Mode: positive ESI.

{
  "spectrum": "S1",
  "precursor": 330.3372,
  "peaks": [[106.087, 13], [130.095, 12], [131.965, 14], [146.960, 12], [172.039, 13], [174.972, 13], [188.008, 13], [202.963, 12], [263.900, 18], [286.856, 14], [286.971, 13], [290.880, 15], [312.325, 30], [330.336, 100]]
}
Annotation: Tentative composition C20H44NO2+. Much of the strong signal is not assigned to this ion. Elutes at 10.3 min.

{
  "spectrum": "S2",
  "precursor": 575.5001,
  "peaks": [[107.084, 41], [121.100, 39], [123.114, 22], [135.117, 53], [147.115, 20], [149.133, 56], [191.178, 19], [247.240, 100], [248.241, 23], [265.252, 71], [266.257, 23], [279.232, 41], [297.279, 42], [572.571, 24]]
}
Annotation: Tentative formulas, best first: C37H67O4+, score 0.65. The first would be C37H66O4 as [M+H]+. Assuming C37H67O4+: peaks explained: 297.279 C19H37O2+, 279.232 C18H31O2+, 265.252 C18H33O+, 247.240 C18H31+, 191.178 C14H23+, 149.133 C11H17+, 147.115 C11H15+, 135.117 C10H15+, 121.100 C9H13+, 107.084 C8H11+. Elutes at 6.9 min.

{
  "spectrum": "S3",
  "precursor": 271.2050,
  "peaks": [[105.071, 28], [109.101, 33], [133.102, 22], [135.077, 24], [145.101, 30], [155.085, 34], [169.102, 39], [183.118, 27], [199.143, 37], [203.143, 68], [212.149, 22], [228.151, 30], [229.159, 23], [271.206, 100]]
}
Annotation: Neutral losses: C3H6 to 229.159, C5H8 to 203.143. Elutes at 2.9 min.

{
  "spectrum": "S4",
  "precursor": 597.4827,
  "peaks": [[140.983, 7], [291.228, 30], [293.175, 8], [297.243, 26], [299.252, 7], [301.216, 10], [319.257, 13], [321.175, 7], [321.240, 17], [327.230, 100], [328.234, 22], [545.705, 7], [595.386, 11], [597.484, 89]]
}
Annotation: Tentative formulas, best first: C34H65N2O6+, score 0.12. Elutes at 2.7 min.

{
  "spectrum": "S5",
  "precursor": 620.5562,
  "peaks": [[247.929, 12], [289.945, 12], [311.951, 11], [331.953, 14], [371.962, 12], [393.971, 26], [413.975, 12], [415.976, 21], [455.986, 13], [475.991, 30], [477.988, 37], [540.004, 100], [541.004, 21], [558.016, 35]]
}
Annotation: Likely inorganic or metal-containing ion. Elutes at 3.0 min.

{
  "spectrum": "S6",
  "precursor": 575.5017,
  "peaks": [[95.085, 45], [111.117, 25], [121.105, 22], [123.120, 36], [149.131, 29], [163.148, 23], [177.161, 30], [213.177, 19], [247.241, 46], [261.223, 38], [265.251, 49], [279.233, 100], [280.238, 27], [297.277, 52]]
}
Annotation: Tentative formulas, best first: C37H67O4+, score 0.60. The first would be C37H66O4 as [M+H]+. Assuming C37H67O4+: main product ions: 297.277 C19H37O2+, 279.233 C18H31O2+, 265.251 C18H33O+, 261.223 C18H29O+, 247.241 C18H31+, 163.148 C12H19+, 149.131 C11H17+, 111.117 C8H15+, 95.085 C7H11+. Elutes at 3.0 min.

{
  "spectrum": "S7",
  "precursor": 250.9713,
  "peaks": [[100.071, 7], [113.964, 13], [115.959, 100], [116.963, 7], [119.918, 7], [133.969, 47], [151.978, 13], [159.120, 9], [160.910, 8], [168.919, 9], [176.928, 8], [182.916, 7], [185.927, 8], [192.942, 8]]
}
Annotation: Tentative formulas, best first: C3H9O9P2+, score 0.15. Elutes at 8.4 min.

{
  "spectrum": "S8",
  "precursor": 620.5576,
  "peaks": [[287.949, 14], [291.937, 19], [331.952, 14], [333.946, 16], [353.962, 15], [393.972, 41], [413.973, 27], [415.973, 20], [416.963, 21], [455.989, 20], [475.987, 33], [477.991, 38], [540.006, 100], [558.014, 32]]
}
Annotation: Likely inorganic or metal-containing ion. Elutes at 7.1 min.

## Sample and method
Species: Homo sapiens
Mass spectrometer: maXis
Study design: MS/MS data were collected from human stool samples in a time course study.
Method: maXis instrument, MS/MS
Material: stool
Dataset: Human Stool Study from Human Stool
